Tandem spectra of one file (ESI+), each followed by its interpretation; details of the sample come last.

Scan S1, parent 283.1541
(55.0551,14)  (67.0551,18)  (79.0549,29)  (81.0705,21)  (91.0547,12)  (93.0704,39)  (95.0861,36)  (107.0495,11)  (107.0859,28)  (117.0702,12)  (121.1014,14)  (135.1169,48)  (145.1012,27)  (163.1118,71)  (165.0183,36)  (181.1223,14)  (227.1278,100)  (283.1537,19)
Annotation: C15H23O5+; most likely C15H22O5 as [M+H]+. No structure assigned. Collision energy 27.5.
Annotated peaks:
  283.1537 C15H23O5+ (precursor)
  227.1278 C12H19O4+ loss of C3H4O
  181.1223 C11H17O2+
  163.1118 C11H15O+
  145.1012 C11H13+
  135.1169 C10H15+
  121.1014 C9H13+
  117.0702 C9H9+
  107.0859 C8H11+
  107.0495 C7H7O+
  95.0861 C7H11+
  93.0704 C7H9+
  91.0547 C7H7+
  81.0705 C6H9+
  79.0549 C6H7+
  67.0551 C5H7+
  55.0551 C4H7+

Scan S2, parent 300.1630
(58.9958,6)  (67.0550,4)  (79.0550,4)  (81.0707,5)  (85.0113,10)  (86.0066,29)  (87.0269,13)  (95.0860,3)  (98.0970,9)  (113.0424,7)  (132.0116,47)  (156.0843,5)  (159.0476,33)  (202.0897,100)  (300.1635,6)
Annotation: C15H26NO3S+; most likely C15H25NO3S as [M+H]+. No structure assigned. Likely class: Carboxylic acids and derivatives. Collision energy 27.5.
Annotated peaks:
  300.1635 C15H26NO3S+ (precursor)
  202.0897 C9H16NO2S+ loss of C6H10O
  159.0476 C7H11O2S+
  156.0843 C8H14NS+
  132.0116 C4H6NO2S+
  113.0424 C6H9S+
  98.0970 C6H12N+
  87.0269 C4H7S+
  86.0066 C3H4NS+
  85.0113 C4H5S+
  81.0707 C6H9+
  58.9958 C2H3S+

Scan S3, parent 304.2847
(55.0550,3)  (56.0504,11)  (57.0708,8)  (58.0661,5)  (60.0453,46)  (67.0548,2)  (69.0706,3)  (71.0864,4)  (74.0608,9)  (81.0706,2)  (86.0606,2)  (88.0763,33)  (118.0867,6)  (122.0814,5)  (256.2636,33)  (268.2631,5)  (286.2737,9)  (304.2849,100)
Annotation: [M+H]+ of C17H37NO3; a weak lead is N,N-bis(2-hydroxyethyl)tridecan-1-amine oxide, CCCCCCCCCCCCC[N+]([O-])(CCO)CCO or something close to it. Collision energy 27.5.
Annotated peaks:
  304.2849 C17H38NO3+ (precursor)
  286.2737 C17H36NO2+ loss of H2O
  268.2631 C17H34NO+ loss of 2 H2O
  256.2636 C16H34NO+ loss of CH4O2
  122.0814 C4H12NO3+
  118.0867 C5H12NO2+
  88.0763 C4H10NO+
  86.0606 C4H8NO+
  81.0706 C6H9+
  74.0608 C3H8NO+
  71.0864 C5H11+
  69.0706 C5H9+
  67.0548 C5H7+
  60.0453 C2H6NO+
  58.0661 C3H8N+
  57.0708 C4H9+
  56.0504 C3H6N+
  55.0550 C4H7+
Ranked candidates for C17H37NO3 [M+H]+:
  N,N-bis(2-hydroxyethyl)tridecan-1-amine oxide, CCCCCCCCCCCCC[N+]([O-])(CCO)CCO, p=0.53
  not listed, p=0.47

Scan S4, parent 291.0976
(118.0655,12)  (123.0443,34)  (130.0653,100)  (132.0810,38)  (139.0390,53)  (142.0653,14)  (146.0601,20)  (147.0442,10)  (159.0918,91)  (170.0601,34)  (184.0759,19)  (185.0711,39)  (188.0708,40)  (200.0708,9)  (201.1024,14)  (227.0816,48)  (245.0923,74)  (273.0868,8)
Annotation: Tentatively Malonyltryptophan, O=C(O)CC(=O)NC(Cc1c[nH]c2ccccc12)C(=O)O (C14H14N2O5, [M+H]+). Collision energy 27.5.
Annotated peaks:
  273.0868 C14H13N2O4+ loss of H2O
  245.0923 C13H13N2O3+ loss of CH2O2
  227.0816 C13H11N2O2+ loss of CH2O2 + H2O
  201.1024 C12H13N2O+ loss of C2H2O4
  200.0708 C12H10NO2+ loss of C2H5NO3
  188.0708 C11H10NO2+
  185.0711 C11H9N2O+
  184.0759 C12H10NO+
  170.0601 C11H8NO+
  159.0918 C10H11N2+
  147.0442 C9H7O2+
  146.0601 C9H8NO+
  142.0653 C10H8N+
  139.0390 C7H7O3+
  132.0810 C9H10N+
  130.0653 C9H8N+
  123.0443 C7H7O2+
  118.0655 C8H8N+
Ranked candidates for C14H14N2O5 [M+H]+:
  Malonyltryptophan, O=C(O)CC(=O)NC(Cc1c[nH]c2ccccc12)C(=O)O, p=0.67
  not listed, p=0.33

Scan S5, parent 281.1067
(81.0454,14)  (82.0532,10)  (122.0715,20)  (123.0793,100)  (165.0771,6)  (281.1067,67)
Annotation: Tentatively Cc1ncc(Cn2c(C)c(CCO)sc2=O)c(N)n1 (C12H16N4O2S, [M+H]+). Collision energy 27.5.
Annotated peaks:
  281.1067 C12H17N4O2S+ (precursor)
  165.0771 C7H9N4O+
  123.0793 C6H9N3+•
  122.0715 C6H8N3+
  81.0454 C4H5N2+
Ranked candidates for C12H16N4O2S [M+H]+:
  Cc1ncc(Cn2c(C)c(CCO)sc2=O)c(N)n1, p=0.66
  not listed, p=0.34

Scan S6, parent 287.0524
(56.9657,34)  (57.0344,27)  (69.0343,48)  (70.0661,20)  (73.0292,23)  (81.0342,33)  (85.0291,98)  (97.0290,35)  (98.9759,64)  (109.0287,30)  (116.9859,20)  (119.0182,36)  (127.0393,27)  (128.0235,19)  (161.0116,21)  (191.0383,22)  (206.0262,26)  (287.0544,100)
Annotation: Small ions: 127.0393 C6H7O3+, 109.0287 C6H5O2+, 97.0290 C5H5O2+. No confident formula. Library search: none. Collision energy 27.5.

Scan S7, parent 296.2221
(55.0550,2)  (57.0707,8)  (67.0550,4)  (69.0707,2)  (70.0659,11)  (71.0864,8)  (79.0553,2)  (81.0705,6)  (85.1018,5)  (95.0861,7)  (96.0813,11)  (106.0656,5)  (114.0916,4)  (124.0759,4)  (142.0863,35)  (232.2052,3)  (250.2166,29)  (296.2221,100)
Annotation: C17H30NO3+; most likely C17H29NO3 as [M+H]+. No structure assigned. Collision energy 27.5.
Annotated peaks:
  296.2221 C17H30NO3+ (precursor)
  250.2166 C16H28NO+ loss of CH2O2
  142.0863 C7H12NO2+
  124.0759 C7H10NO+
  114.0916 C6H12NO+
  106.0656 C7H8N+
  96.0813 C6H10N+
  95.0861 C7H11+
  85.1018 C6H13+
  81.0705 C6H9+
  79.0553 C6H7+
  71.0864 C5H11+
  70.0659 C4H8N+
  69.0707 C5H9+
  67.0550 C5H7+
  57.0707 C4H9+
  55.0550 C4H7+

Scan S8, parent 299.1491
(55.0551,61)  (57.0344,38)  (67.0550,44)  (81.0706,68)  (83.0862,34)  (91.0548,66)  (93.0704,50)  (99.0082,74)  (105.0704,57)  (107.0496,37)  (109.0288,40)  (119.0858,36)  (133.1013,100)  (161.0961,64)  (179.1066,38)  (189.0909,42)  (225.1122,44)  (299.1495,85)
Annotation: C15H23O6+; most likely C15H22O6 as [M+H]+. No structure assigned. Collision energy 27.5.
Annotated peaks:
  299.1495 C15H23O6+ (precursor)
  225.1122 C12H17O4+ loss of C3H6O2
  189.0909 C12H13O2+
  179.1066 C11H15O2+
  161.0961 C11H13O+
  133.1013 C10H13+
  119.0858 C9H11+
  109.0288 C6H5O2+
  107.0496 C7H7O+
  105.0704 C8H9+
  99.0082 C4H3O3+
  93.0704 C7H9+
  91.0548 C7H7+
  83.0862 C6H11+
  81.0706 C6H9+
  67.0550 C5H7+
  57.0344 C3H5O+
  55.0551 C4H7+

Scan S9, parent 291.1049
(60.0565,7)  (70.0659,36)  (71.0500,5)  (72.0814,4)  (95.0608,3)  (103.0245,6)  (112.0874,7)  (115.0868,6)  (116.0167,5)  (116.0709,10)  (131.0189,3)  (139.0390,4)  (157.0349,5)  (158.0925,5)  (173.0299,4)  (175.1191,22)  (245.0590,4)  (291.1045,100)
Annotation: Small ions: 158.0925 C6H12N3O2+, 139.0390 C7H7O3+, 116.0709 C5H10NO2+, 115.0868 C5H11N2O+, 112.0874 C5H10N3+, 95.0608 C5H7N2+. No confident formula. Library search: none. Collision energy 27.5.

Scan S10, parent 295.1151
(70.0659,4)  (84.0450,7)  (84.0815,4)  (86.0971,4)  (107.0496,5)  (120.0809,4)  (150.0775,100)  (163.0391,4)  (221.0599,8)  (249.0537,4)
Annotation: Ion formula probably C11H15N6O4+. Collision energy 27.5.
Annotated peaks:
  150.0775 C6H8N5+
  120.0809 C8H10N+
  107.0496 C7H7O+
  86.0971 C5H12N+
  84.0450 C4H6NO+

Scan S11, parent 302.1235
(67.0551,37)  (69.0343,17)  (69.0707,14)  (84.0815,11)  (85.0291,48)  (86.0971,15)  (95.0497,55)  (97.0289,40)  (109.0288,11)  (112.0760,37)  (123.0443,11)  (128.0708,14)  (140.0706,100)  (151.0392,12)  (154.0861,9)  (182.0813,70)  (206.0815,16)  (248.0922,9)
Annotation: C13H20NO7+; most likely C13H19NO7 as [M+H]+. No structure assigned. Collision energy 27.5.
Annotated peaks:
  248.0922 C13H14NO4+ loss of 3 H2O
  206.0815 C11H12NO3+ loss of C2H8O4
  182.0813 C9H12NO3+
  154.0861 C8H12NO2+
  151.0392 C8H7O3+
  140.0706 C7H10NO2+
  128.0708 C6H10NO2+
  123.0443 C7H7O2+
  112.0760 C6H10NO+
  109.0288 C6H5O2+
  97.0289 C5H5O2+
  95.0497 C6H7O+
  86.0971 C5H12N+
  85.0291 C4H5O2+
  84.0815 C5H10N+
  69.0707 C5H9+
  69.0343 C4H5O+
  67.0551 C5H7+
Ranked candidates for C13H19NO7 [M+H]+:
  CCC1=C(C)C(=O)N(C2OC(CO)C(O)C(O)C2O)C1=O, p=0.39
  not listed, p=0.61

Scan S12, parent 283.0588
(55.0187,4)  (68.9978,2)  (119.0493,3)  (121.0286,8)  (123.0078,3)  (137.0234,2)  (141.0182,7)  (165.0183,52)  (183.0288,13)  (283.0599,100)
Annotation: Ion formula probably C16H11O5+. Collision energy 27.5.
Annotated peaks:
  283.0599 C16H11O5+ (precursor)
  183.0288 C8H7O5+
  165.0183 C8H5O4+
  141.0182 C6H5O4+
  137.0234 C7H5O3+
  121.0286 C7H5O2+
  119.0493 C8H7O+
  55.0187 C3H3O+

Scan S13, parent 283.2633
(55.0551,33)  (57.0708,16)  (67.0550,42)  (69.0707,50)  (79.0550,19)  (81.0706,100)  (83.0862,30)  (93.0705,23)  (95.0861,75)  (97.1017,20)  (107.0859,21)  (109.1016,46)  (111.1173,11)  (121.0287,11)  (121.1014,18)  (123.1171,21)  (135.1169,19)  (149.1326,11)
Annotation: C18H35O2+; most likely C18H34O2 as [M+H]+. No structure assigned. Collision energy 27.5.
Annotated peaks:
  149.1326 C11H17+
  135.1169 C10H15+
  123.1171 C9H15+
  121.1014 C9H13+
  111.1173 C8H15+
  109.1016 C8H13+
  107.0859 C8H11+
  97.1017 C7H13+
  95.0861 C7H11+
  93.0705 C7H9+
  83.0862 C6H11+
  81.0706 C6H9+
  79.0550 C6H7+
  69.0707 C5H9+
  67.0550 C5H7+
  57.0708 C4H9+
  55.0551 C4H7+

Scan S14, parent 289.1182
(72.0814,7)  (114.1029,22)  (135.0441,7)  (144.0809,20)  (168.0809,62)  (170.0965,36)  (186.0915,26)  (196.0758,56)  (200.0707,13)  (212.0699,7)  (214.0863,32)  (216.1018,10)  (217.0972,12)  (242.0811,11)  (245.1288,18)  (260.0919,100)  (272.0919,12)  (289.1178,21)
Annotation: [M+H]+ of C15H16N2O4; a weak lead is O=C(O)CCC1(C(=O)O)NCCc2c1[nH]c1ccccc21 or something close to it. Collision energy 27.5.
Annotated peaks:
  289.1178 C15H17N2O4+ (precursor)
  272.0919 C15H14NO4+ loss of NH3
  260.0919 C14H14NO4+ loss of CH3N
  245.1288 C14H17N2O2+ loss of CO2
  242.0811 C14H12NO3+ loss of CH5NO
  217.0972 C12H13N2O2+ loss of C3H4O2
  216.1018 C13H14NO2+ loss of C2H3NO2
  214.0863 C13H12NO2+ loss of C2H5NO2
  200.0707 C12H10NO2+ loss of C3H7NO2
  196.0758 C13H10NO+ loss of C2H7NO3
  186.0915 C12H12NO+
  170.0965 C12H12N+
  168.0809 C12H10N+
  144.0809 C10H10N+
  135.0441 C8H7O2+
  72.0814 C4H10N+
Ranked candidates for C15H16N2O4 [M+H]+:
  O=C(O)CCC1(C(=O)O)NCCc2c1[nH]c1ccccc21, p=0.40
  CC(C(=O)O)C1(C(=O)O)NCCc2c1[nH]c1ccccc21, p=0.11
  not listed, p=0.49

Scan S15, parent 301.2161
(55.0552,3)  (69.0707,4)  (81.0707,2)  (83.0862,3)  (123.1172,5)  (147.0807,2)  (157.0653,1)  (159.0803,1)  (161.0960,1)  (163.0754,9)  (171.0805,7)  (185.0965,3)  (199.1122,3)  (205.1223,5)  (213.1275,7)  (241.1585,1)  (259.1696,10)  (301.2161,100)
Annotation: [M+H]+ of C20H28O2; a weak lead is Sugiol, CC(C)c1cc2c(cc1O)C1(C)CCCC(C)(C)C1CC2=O or something close to it. Likely class: Prenol lipids. Collision energy 27.5.
Annotated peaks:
  301.2161 C20H29O2+ (precursor)
  259.1696 C17H23O2+ loss of C3H6
  241.1585 C17H21O+ loss of C3H8O
  213.1275 C15H17O+ loss of C5H12O
  205.1223 C13H17O2+ loss of C7H12
  199.1122 C14H15O+
  185.0965 C13H13O+
  171.0805 C12H11O+
  163.0754 C10H11O2+
  161.0960 C11H13O+
  159.0803 C11H11O+
  157.0653 C11H9O+
  147.0807 C10H11O+
  123.1172 C9H15+
  83.0862 C6H11+
  81.0707 C6H9+
  69.0707 C5H9+
  55.0552 C4H7+
Ranked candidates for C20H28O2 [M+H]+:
  Sugiol, CC(C)c1cc2c(cc1O)C1(C)CCCC(C)(C)C1CC2=O, p=0.24
  CC(C)c1cc2c(cc1O)C(=O)CC1C(C)(C)CCCC21C, p=0.10
  CC(C)c1c(O)ccc2c1CC(=O)C1C(C)(C)CCCC21C, p=0.07
  not listed, p=0.59

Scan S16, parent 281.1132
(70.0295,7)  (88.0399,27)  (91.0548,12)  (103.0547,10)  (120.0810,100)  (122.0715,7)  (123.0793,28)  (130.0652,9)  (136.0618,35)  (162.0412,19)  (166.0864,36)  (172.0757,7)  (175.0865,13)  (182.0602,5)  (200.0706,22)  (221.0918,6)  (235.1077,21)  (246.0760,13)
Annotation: Likely Asp-Phe, NC(CC(=O)O)C(=O)NC(Cc1ccccc1)C(=O)O or a close isomer (C13H16N2O5, [M+H]+). Collision energy 27.5.
Annotated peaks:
  246.0760 C13H12NO4+ loss of H2O + NH3
  235.1077 C12H15N2O3+ loss of CH2O2
  221.0918 C11H13N2O3+ loss of C2H4O2
  200.0706 C12H10NO2+ loss of CH7NO3
  182.0602 C12H8NO+ loss of CH9NO4
  175.0865 C10H11N2O+
  172.0757 C11H10NO+
  166.0864 C9H12NO2+
  130.0652 C9H8N+
  120.0810 C8H10N+
  103.0547 C8H7+
  91.0548 C7H7+
  88.0399 C3H6NO2+
  70.0295 C3H4NO+
Ranked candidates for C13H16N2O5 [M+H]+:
  Asp-Phe, NC(CC(=O)O)C(=O)NC(Cc1ccccc1)C(=O)O, p=0.75
  not listed, p=0.25

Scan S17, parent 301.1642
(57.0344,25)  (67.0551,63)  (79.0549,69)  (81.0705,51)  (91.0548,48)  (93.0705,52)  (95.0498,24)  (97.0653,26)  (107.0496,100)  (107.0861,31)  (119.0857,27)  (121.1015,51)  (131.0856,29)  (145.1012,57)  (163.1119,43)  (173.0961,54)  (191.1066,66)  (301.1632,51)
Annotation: Precursor loses C6H12O6 to 121.1015. Small ions: 163.1119 C11H15O+, 121.1015 C9H13+, 119.0857 C9H11+, 107.0861 C8H11+, 107.0496 C7H7O+, 97.0653 C6H9O+, 91.0548 C7H7+. Often a marker: 91.0548 (benzyl or tropylium); isomers are possible. No confident formula. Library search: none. Collision energy 27.5.

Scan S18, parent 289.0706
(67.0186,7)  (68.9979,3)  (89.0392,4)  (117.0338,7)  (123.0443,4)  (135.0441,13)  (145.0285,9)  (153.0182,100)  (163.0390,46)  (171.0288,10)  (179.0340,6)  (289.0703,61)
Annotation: Likely Eriodictyol, O=C1CC(c2ccc(O)c(O)c2)Oc2cc(O)cc(O)c21 or a close isomer (C15H12O6, [M+H]+). Collision energy 27.5.
Annotated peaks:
  289.0703 C15H13O6+ (precursor)
  179.0340 C9H7O4+
  171.0288 C7H7O5+
  163.0390 C9H7O3+
  153.0182 C7H5O4+
  145.0285 C9H5O2+
  135.0441 C8H7O2+
  123.0443 C7H7O2+
  117.0338 C8H5O+
  89.0392 C7H5+
  67.0186 C4H3O+
Ranked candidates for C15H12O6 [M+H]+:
  Eriodictyol, O=C1CC(c2ccc(O)c(O)c2)Oc2cc(O)cc(O)c21, p=0.46
  2',3,4,4',6'-pentahydroxychalcone, O=C(C=Cc1ccc(O)c(O)c1)c1c(O)cc(O)cc1O, p=0.22
  not listed, p=0.32

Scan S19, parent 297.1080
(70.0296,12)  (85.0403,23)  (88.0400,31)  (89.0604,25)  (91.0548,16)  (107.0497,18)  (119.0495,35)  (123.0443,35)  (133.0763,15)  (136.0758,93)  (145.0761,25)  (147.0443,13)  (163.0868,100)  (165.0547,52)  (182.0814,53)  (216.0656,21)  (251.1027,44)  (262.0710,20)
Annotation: Likely Aspartyltyrosine, NC(CC(=O)O)C(=O)NC(Cc1ccc(O)cc1)C(=O)O or a close isomer (C13H16N2O6, [M+H]+). Collision energy 27.5.
Annotated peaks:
  262.0710 C13H12NO5+ loss of H2O + NH3
  251.1027 C12H15N2O4+ loss of CH2O2
  216.0656 C12H10NO3+ loss of CH7NO3
  182.0814 C9H12NO3+
  165.0547 C9H9O3+
  163.0868 C9H11N2O+
  147.0443 C9H7O2+
  145.0761 C9H9N2+
  136.0758 C8H10NO+
  133.0763 C8H9N2+
  123.0443 C7H7O2+
  119.0495 C8H7O+
  107.0497 C7H7O+
  91.0548 C7H7+
  89.0604 C4H9O2+
  88.0400 C3H6NO2+
  85.0403 C3H5N2O+
  70.0296 C3H4NO+
Ranked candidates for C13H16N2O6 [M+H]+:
  Aspartyltyrosine, NC(CC(=O)O)C(=O)NC(Cc1ccc(O)cc1)C(=O)O, p=0.70
  NC(CC(=O)NC(Cc1ccc(O)cc1)C(=O)O)C(=O)O, p=0.04
  not listed, p=0.26

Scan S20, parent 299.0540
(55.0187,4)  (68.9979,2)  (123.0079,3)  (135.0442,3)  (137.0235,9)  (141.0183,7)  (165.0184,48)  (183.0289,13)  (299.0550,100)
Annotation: Ion formula probably C16H11O6+. Collision energy 27.5.
Annotated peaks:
  299.0550 C16H11O6+ (precursor)
  183.0289 C8H7O5+
  165.0184 C8H5O4+
  141.0183 C6H5O4+
  137.0235 C7H5O3+
  135.0442 C8H7O2+
  55.0187 C3H3O+

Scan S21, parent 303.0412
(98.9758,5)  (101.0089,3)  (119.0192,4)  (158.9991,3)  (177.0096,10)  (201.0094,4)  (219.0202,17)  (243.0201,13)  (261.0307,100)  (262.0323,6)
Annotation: Precursor loses C2H2O to 261.0307, C2H4O2 to 243.0201. No confident formula. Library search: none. Collision energy 27.5.

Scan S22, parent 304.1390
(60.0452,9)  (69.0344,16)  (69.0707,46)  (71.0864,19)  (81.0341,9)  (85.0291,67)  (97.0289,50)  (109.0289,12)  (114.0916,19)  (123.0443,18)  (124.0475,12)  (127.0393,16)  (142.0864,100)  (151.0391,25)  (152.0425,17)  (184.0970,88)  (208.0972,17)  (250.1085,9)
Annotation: C13H22NO7+; most likely C13H21NO7 as [M+H]+. No structure assigned. Collision energy 27.5.
Annotated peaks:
  250.1085 C13H16NO4+ loss of 3 H2O
  208.0972 C11H14NO3+ loss of C2H8O4
  184.0970 C9H14NO3+
  151.0391 C8H7O3+
  142.0864 C7H12NO2+
  127.0393 C6H7O3+
  123.0443 C7H7O2+
  114.0916 C6H12NO+
  109.0289 C6H5O2+
  97.0289 C5H5O2+
  85.0291 C4H5O2+
  81.0341 C5H5O+
  71.0864 C5H11+
  69.0707 C5H9+
  69.0344 C4H5O+
  60.0452 C2H6NO+

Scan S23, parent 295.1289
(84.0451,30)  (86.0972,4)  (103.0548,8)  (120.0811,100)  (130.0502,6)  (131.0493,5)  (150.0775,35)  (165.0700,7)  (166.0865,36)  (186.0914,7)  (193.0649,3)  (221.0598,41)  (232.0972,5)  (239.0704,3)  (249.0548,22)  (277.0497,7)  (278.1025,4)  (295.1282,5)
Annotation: [M+H]+ of C14H18N2O5, probably Glutamylphenylalanine, NC(CCC(=O)NC(Cc1ccccc1)C(=O)O)C(=O)O. Collision energy 27.5.
Annotated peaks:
  295.1282 C14H19N2O5+ (precursor)
  278.1025 C14H16NO5+ loss of NH3
  232.0972 C13H14NO3+ loss of CH5NO2
  186.0914 C12H12NO+
  166.0865 C9H12NO2+ (*NC(Cc1ccccc1)C(=O)O)
  165.0700 C13H9+
  131.0493 C9H7O+
  130.0502 C5H8NO3+ (*C(=O)CCC(N)C(=O)O)
  120.0811 C8H10N+ phenylalanine immonium
  103.0548 C8H7+
  86.0972 C5H12N+
  84.0451 C4H6NO+
Ranked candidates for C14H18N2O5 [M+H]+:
  Glutamylphenylalanine, NC(CCC(=O)NC(Cc1ccccc1)C(=O)O)C(=O)O, p=0.73
  not listed, p=0.27

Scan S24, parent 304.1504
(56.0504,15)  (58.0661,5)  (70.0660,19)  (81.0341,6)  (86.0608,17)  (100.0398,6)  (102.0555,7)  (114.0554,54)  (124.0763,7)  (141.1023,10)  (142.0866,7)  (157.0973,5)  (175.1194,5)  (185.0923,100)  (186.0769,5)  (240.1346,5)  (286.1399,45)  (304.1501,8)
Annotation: [M+H]+ of C12H21N3O6, probably Nicotianamine, NC(CCNC(CCN1CCC1C(=O)O)C(=O)O)C(=O)O. Likely class: Carboxylic acids and derivatives. Collision energy 27.5.
Annotated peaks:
  304.1501 C12H22N3O6+ (precursor)
  286.1399 C12H20N3O5+ loss of H2O
  240.1346 C11H18N3O3+ loss of CH2O2 + H2O
  186.0769 C8H12NO4+ (*C(CCN1CCC1C(=O)O)C(=O)O)
  185.0923 C8H13N2O3+
  157.0973 C7H13N2O2+
  142.0866 C7H12NO2+
  141.1023 C7H13N2O+
  124.0763 C7H10NO+
  114.0554 C5H8NO2+ (*CN1CCC1C(=O)O)
  102.0555 C4H8NO2+
  100.0398 C4H6NO2+
  86.0608 C4H8NO+
  81.0341 C5H5O+
  70.0660 C4H8N+
  58.0661 C3H8N+
  56.0504 C3H6N+
Ranked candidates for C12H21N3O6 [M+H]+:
  Nicotianamine, NC(CCNC(CCN1CCC1C(=O)O)C(=O)O)C(=O)O, p=0.73
  not listed, p=0.27

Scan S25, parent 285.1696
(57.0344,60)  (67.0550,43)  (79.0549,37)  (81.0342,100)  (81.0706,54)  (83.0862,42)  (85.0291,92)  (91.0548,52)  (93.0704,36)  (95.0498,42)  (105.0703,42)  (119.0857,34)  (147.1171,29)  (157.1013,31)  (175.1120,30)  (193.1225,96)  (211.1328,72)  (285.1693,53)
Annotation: C15H25O5+; most likely C15H24O5 as [M+H]+. No structure assigned. Likely class: Fatty Acyls. Collision energy 27.5.
Annotated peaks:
  285.1693 C15H25O5+ (precursor)
  211.1328 C12H19O3+ loss of C3H6O2
  193.1225 C12H17O2+ loss of C3H8O3
  175.1120 C12H15O+
  157.1013 C12H13+
  147.1171 C11H15+
  119.0857 C9H11+
  105.0703 C8H9+
  95.0498 C6H7O+
  93.0704 C7H9+
  91.0548 C7H7+
  85.0291 C4H5O2+
  83.0862 C6H11+
  81.0706 C6H9+
  81.0342 C5H5O+
  79.0549 C6H7+
  67.0550 C5H7+
  57.0344 C3H5O+
Ranked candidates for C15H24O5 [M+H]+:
  O=C(CCCCCCCc1ccco1)OCC(O)CO (in silico), p=0.11
  CCC=CCC1C(=O)CCC1CC(=O)OCC(O)CO, p=0.10
  not listed, p=0.79

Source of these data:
Study organism: Tamarindus indica
MS platform: Q Exactive
Study: Reference metabolome of Tamarindus indica, several tissues, redundant spectra removed
